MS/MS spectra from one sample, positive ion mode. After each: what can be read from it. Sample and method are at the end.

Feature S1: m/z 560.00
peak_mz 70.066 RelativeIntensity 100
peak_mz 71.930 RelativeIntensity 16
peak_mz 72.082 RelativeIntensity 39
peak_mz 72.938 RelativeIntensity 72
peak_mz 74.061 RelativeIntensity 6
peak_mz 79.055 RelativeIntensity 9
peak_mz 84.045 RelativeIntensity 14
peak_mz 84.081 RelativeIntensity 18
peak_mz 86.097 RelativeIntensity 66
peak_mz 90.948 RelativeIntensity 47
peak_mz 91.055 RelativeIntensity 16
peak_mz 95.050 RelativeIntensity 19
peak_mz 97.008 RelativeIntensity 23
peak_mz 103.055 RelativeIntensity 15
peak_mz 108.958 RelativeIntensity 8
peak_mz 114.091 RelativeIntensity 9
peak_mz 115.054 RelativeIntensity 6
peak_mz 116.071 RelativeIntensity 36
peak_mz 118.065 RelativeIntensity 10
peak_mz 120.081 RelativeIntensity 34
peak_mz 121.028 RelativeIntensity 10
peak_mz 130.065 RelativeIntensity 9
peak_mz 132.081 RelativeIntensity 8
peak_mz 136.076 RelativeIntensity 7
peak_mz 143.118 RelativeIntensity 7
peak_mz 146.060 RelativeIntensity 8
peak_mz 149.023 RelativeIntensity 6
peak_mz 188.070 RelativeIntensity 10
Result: Reads as inorganic or metal-containing ion. A better scan would help confirm this. (p = 0.78). Eluted at 7.0 min.

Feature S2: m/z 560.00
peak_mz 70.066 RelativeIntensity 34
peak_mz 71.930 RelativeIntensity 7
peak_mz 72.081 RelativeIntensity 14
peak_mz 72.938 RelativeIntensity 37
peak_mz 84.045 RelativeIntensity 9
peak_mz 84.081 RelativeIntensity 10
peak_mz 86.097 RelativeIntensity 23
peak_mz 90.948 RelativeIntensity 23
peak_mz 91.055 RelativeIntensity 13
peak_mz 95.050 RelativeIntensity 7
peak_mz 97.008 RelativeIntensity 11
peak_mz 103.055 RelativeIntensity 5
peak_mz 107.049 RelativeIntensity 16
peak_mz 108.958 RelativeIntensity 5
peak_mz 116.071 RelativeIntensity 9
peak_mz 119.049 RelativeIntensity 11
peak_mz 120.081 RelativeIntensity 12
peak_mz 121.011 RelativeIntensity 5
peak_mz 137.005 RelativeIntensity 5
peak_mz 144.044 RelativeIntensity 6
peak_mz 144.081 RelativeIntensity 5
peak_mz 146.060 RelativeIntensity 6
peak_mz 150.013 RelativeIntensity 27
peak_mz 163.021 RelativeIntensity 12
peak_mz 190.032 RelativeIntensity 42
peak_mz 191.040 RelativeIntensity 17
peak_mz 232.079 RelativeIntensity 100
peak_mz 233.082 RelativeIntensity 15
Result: Reads as inorganic or metal-containing ion. A better scan would help confirm this. (p = 0.78). Eluted at 6.7 min.

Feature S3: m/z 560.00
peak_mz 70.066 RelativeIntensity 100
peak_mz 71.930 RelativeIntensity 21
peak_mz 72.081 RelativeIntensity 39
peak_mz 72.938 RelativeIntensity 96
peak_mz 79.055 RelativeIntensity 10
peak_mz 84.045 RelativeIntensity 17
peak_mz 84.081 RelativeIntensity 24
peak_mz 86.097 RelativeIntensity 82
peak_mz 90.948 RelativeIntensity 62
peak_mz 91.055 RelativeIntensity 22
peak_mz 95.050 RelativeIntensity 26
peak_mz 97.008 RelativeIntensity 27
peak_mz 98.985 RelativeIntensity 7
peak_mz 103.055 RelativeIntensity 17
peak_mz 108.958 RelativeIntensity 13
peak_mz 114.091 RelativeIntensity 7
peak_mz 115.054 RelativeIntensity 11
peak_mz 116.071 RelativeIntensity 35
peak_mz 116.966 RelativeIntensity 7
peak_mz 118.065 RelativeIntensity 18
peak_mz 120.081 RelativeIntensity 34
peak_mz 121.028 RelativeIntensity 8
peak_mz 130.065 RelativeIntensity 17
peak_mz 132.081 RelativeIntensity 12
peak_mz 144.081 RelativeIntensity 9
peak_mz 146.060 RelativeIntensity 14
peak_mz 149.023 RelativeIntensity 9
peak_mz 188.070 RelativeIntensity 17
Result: Reads as inorganic or metal-containing ion. A better scan would help confirm this. (p = 0.78). Eluted at 7.0 min.

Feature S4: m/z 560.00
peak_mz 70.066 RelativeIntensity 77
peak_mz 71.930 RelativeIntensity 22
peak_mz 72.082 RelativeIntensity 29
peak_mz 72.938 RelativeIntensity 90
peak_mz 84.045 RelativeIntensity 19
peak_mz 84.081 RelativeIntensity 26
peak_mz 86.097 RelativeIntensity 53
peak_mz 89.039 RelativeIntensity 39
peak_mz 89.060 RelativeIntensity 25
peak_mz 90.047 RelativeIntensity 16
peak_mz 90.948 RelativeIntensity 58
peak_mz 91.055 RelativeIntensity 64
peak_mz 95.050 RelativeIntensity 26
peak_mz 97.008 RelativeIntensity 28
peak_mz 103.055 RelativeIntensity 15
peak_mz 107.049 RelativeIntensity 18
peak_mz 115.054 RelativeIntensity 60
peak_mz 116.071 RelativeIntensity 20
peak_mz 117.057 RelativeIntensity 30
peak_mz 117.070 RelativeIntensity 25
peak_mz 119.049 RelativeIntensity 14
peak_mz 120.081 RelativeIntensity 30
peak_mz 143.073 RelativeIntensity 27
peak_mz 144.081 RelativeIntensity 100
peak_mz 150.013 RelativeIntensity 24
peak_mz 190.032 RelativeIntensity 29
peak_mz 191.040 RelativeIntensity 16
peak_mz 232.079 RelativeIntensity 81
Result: Reads as inorganic or metal-containing ion. A better scan would help confirm this. (p = 0.78). Eluted at 6.6 min.

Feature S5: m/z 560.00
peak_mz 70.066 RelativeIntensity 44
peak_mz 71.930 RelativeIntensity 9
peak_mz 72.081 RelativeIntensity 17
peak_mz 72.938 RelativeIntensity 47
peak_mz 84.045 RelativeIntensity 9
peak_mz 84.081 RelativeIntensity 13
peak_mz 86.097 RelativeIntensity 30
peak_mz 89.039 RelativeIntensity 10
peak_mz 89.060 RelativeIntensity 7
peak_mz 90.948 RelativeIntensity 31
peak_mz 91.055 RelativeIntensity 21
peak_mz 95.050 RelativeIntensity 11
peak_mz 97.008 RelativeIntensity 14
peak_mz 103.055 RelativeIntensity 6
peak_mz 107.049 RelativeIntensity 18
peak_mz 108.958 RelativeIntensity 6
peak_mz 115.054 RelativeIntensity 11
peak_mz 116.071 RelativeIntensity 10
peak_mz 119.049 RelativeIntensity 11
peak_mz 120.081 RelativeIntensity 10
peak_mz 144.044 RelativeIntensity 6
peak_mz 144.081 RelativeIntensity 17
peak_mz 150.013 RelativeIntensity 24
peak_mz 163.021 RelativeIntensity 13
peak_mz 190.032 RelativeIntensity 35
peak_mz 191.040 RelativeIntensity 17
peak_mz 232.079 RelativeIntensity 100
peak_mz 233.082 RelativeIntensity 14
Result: Reads as inorganic or metal-containing ion. A better scan would help confirm this. (p = 0.78). Eluted at 6.7 min.

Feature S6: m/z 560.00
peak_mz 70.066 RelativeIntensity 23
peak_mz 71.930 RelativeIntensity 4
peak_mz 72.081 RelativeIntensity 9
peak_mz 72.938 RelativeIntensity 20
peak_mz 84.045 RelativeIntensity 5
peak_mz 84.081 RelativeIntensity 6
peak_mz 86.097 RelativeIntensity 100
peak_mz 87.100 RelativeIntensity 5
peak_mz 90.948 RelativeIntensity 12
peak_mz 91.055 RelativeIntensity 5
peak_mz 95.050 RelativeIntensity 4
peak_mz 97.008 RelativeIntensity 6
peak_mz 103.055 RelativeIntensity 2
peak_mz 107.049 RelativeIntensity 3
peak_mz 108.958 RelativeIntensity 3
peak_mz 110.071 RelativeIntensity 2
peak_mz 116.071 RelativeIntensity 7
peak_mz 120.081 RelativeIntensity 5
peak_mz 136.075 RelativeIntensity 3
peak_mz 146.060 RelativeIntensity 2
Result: Reads as inorganic or metal-containing ion. A better scan would help confirm this. (p = 0.78). Eluted at 6.9 min.

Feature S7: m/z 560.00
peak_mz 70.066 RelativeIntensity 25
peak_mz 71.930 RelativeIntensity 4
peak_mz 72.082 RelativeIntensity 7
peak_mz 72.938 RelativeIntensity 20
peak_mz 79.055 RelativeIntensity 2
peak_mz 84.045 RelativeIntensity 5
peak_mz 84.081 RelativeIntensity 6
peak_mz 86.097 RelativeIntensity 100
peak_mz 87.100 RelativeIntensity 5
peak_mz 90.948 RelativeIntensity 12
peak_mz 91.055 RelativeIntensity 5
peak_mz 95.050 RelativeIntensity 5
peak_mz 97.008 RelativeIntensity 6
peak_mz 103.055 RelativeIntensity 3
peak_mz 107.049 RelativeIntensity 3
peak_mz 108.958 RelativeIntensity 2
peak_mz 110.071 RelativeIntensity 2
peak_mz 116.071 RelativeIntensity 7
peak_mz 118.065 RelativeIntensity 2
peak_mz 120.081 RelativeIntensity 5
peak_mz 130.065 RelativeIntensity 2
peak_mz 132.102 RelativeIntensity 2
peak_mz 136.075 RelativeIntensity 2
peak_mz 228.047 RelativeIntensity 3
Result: Reads as inorganic or metal-containing ion. A better scan would help confirm this. (p = 0.78). Eluted at 6.9 min.

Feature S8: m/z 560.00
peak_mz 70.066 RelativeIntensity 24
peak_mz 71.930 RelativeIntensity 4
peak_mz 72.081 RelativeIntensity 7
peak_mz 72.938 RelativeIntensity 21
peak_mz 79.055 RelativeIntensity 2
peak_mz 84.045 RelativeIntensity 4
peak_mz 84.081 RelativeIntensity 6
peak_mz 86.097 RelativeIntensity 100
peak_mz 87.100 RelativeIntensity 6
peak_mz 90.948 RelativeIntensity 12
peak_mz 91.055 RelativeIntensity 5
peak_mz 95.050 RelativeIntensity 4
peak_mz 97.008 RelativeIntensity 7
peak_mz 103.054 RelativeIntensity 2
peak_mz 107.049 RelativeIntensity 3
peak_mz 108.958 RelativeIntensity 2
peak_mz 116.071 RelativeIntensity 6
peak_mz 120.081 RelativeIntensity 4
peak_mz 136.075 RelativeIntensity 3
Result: Reads as inorganic or metal-containing ion. A better scan would help confirm this. (p = 0.78). Eluted at 6.9 min.

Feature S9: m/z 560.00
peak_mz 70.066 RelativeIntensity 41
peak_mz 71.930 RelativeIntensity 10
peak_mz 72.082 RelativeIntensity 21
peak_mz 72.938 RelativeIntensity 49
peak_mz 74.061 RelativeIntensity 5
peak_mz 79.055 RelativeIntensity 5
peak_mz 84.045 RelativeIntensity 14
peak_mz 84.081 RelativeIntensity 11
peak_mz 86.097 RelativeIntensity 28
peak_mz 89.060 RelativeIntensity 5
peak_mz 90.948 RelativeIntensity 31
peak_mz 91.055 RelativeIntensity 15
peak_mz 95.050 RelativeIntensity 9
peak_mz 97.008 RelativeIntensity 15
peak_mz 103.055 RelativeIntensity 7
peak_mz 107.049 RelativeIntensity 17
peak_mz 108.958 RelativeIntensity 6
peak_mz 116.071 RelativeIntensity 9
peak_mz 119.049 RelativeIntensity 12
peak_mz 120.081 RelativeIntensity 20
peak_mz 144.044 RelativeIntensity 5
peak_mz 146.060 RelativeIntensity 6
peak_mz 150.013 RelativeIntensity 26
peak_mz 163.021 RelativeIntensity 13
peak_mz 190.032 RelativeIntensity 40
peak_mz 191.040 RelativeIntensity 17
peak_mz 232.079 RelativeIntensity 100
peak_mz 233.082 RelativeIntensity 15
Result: Reads as inorganic or metal-containing ion. A better scan would help confirm this. (p = 0.78). Eluted at 6.7 min.

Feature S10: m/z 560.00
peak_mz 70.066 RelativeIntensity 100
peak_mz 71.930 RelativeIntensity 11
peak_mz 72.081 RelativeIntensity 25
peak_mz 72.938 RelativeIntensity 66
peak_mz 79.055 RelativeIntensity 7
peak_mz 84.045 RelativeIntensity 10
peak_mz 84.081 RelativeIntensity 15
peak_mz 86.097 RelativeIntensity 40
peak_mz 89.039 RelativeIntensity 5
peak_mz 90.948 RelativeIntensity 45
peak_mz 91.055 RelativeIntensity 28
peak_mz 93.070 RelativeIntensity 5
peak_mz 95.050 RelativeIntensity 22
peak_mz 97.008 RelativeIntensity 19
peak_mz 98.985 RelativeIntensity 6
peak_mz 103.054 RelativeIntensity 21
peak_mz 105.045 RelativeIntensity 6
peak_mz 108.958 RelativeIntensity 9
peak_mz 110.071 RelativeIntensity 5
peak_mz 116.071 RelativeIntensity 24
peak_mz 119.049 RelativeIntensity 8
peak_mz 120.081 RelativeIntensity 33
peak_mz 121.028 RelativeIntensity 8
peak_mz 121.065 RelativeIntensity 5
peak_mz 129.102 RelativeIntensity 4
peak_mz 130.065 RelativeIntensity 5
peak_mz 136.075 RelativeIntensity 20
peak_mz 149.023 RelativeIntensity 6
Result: Reads as inorganic or metal-containing ion. A better scan would help confirm this. (p = 0.78). Eluted at 7.0 min.

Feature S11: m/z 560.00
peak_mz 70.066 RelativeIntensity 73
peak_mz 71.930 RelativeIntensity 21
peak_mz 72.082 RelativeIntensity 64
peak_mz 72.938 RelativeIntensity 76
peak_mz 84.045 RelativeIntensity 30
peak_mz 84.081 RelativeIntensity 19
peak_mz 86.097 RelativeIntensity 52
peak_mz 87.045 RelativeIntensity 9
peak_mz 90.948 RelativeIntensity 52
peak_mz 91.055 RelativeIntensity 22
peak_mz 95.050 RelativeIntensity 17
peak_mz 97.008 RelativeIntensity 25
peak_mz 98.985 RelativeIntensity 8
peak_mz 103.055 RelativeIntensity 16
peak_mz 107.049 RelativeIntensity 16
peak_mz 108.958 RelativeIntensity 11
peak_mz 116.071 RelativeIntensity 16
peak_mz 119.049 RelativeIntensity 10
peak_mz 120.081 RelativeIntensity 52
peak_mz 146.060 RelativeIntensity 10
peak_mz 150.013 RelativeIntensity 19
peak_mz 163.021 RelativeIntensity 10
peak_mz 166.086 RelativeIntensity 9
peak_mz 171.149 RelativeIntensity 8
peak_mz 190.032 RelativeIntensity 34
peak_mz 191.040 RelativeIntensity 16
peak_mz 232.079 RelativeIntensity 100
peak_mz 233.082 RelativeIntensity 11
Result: Reads as inorganic or metal-containing ion. A better scan would help confirm this. (p = 0.78). Eluted at 6.7 min.

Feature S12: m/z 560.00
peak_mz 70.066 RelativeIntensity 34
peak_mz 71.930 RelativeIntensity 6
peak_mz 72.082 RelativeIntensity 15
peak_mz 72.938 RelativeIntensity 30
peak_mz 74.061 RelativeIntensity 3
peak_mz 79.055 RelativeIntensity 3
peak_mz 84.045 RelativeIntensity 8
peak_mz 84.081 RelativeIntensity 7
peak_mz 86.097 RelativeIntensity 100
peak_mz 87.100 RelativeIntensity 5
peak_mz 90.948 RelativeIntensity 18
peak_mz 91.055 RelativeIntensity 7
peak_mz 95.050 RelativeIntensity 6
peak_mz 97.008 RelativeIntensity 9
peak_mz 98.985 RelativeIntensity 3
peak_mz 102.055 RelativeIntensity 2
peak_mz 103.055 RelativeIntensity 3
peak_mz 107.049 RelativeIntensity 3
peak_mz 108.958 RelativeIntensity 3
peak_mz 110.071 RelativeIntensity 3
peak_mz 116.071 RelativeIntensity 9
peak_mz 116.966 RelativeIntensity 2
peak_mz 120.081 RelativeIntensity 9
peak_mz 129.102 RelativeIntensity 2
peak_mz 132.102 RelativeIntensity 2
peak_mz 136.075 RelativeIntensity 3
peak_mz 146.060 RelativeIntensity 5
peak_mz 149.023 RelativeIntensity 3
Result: Reads as inorganic or metal-containing ion. A better scan would help confirm this. (p = 0.78). Eluted at 6.8 min.

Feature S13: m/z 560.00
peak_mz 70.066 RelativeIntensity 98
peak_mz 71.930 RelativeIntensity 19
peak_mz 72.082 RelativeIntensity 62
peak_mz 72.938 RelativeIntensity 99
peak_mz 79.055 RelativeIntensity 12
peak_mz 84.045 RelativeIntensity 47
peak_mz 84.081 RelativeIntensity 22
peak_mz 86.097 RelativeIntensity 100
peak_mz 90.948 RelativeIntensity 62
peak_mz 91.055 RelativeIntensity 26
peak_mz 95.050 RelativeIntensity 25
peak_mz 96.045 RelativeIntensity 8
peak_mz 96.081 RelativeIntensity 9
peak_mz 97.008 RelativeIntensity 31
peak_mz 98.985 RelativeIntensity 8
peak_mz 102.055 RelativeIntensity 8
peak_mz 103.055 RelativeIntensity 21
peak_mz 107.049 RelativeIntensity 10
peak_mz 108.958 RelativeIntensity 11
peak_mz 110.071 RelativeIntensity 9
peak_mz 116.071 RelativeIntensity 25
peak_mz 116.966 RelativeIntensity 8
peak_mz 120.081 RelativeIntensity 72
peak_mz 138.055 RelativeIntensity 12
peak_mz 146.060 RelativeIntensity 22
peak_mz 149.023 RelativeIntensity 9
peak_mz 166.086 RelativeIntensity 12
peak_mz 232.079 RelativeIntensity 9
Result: Reads as inorganic or metal-containing ion. A better scan would help confirm this. (p = 0.78). Eluted at 6.8 min.

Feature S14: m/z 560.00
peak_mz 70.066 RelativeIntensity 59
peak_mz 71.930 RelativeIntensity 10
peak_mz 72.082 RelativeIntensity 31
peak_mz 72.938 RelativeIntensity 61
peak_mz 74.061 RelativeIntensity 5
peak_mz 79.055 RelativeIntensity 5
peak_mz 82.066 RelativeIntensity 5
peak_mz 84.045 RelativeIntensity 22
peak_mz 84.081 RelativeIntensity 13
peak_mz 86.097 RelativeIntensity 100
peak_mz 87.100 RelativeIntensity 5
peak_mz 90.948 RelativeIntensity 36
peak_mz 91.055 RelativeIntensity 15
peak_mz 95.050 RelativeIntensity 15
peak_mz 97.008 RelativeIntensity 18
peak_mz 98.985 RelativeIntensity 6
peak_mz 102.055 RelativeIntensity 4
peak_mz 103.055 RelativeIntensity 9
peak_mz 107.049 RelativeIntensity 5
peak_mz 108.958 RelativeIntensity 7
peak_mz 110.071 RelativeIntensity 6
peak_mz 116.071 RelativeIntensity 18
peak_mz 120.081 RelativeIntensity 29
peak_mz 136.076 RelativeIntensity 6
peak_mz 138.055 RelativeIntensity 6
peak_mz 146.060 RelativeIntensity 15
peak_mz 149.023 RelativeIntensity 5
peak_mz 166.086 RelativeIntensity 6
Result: Reads as inorganic or metal-containing ion. A better scan would help confirm this. (p = 0.78). Eluted at 6.8 min.

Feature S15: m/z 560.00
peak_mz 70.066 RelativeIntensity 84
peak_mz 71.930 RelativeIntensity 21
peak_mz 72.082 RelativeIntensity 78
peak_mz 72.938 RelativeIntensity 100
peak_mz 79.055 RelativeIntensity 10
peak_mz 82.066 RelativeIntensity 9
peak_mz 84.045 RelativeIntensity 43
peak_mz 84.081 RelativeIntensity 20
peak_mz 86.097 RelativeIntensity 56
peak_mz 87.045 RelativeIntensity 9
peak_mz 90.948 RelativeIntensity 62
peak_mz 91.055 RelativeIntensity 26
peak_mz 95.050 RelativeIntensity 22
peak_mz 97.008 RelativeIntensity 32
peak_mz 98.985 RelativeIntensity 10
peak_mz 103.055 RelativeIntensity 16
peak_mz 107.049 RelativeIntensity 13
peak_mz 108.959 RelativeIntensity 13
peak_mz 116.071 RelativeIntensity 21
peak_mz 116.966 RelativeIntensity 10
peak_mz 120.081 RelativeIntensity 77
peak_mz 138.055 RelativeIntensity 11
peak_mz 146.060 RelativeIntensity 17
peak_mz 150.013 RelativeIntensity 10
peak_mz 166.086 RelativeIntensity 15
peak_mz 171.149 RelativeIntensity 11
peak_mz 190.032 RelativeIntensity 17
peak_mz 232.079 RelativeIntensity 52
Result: Reads as inorganic or metal-containing ion. A better scan would help confirm this. (p = 0.78). Eluted at 6.8 min.

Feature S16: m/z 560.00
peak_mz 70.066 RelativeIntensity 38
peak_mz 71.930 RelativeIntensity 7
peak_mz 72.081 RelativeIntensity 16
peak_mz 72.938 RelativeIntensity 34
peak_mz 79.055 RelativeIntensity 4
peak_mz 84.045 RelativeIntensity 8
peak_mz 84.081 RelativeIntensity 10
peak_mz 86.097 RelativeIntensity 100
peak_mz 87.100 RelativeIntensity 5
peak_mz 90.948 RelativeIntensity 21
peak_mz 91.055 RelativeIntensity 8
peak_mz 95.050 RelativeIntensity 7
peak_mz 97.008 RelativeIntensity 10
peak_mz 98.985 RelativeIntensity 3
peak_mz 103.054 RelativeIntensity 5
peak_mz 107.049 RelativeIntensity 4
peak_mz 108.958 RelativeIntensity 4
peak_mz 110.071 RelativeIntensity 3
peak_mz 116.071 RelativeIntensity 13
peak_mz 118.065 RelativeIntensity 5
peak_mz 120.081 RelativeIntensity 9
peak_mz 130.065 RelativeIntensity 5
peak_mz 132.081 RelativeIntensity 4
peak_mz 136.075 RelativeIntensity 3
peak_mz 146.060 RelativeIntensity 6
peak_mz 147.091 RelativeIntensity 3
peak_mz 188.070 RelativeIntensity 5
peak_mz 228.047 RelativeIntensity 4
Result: Reads as inorganic or metal-containing ion. A better scan would help confirm this. (p = 0.78). Eluted at 6.9 min.

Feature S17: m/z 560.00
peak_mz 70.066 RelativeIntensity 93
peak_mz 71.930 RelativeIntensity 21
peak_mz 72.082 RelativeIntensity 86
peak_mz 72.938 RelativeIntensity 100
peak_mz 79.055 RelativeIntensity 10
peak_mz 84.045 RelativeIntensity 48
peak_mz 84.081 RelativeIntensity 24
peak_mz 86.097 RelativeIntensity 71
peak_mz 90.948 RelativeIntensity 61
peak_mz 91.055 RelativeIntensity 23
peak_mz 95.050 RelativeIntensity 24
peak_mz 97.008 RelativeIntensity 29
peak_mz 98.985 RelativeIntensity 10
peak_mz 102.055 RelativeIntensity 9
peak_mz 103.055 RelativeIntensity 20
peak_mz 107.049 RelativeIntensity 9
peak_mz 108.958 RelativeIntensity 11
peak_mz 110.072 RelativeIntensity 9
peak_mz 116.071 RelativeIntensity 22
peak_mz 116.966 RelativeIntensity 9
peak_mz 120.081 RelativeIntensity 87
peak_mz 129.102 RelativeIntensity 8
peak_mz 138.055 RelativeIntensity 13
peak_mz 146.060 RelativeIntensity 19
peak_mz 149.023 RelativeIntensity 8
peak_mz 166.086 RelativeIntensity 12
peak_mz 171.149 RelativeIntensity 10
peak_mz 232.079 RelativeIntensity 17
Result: Reads as inorganic or metal-containing ion. A better scan would help confirm this. (p = 0.78). Eluted at 6.8 min.

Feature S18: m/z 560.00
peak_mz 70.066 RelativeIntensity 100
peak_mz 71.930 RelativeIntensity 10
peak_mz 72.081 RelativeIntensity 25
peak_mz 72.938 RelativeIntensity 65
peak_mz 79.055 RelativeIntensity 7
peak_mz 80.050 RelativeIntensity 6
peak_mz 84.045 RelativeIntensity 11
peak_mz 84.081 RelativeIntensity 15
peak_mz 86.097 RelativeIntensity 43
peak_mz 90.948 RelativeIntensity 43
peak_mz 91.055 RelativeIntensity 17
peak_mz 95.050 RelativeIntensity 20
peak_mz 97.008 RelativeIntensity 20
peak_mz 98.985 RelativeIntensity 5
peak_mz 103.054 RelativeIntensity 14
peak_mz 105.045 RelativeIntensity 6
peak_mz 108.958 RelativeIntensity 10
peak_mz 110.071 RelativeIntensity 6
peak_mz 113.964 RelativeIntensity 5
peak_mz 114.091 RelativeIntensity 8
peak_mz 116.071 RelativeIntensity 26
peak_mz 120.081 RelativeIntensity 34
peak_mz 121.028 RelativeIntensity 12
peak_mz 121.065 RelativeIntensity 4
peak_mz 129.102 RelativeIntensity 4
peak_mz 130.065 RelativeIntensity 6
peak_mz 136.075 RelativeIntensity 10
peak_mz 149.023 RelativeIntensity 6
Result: Reads as inorganic or metal-containing ion. A better scan would help confirm this. (p = 0.78). Eluted at 7.0 min.

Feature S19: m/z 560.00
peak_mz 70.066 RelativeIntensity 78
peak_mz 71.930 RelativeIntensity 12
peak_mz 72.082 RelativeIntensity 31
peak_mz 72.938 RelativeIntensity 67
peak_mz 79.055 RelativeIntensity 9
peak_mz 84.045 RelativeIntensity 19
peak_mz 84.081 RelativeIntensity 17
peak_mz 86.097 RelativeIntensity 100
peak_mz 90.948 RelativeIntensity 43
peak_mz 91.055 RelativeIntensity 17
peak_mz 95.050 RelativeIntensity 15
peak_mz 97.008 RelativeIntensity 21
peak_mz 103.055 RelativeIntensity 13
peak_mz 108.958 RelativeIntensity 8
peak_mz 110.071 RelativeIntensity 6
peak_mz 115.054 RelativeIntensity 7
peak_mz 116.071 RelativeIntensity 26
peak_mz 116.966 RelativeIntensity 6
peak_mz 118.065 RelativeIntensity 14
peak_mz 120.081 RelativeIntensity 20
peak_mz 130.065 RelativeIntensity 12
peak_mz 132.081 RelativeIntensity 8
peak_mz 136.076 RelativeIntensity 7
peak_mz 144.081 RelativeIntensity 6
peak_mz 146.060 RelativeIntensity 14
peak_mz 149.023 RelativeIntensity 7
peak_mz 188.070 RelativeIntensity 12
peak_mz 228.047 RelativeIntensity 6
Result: Reads as inorganic or metal-containing ion. A better scan would help confirm this. (p = 0.78). Eluted at 6.9 min.

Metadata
Instrument: Q Exactive
Material: sewage sludge
Title: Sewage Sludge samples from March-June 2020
